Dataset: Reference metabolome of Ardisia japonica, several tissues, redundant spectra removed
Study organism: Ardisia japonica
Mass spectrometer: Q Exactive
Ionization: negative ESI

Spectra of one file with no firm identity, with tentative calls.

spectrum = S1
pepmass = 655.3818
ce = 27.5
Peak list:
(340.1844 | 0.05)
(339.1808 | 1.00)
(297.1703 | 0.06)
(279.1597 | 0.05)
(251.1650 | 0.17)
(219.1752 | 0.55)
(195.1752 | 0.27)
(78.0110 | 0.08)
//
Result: Tentative formulas, best first: C31H60O12P-, score 0.61; C33H55N2O11-, score 0.20. Top candidate: [M-H]- of C31H61O12P.

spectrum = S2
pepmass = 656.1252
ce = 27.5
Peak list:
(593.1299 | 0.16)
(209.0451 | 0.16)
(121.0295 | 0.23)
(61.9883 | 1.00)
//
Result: Tentative formulas, best first: C30H26NO16-, score 0.90.

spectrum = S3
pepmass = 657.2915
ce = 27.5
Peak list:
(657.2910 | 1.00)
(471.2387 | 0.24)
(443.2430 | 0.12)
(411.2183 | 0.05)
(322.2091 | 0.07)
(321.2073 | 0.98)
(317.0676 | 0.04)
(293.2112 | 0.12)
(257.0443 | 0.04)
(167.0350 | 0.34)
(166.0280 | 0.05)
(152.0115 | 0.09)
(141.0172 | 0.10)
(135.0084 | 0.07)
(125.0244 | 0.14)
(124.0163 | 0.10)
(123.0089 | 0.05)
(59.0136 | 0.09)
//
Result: Ion formula probably C35H45O12-. Estimated probability 0.83.
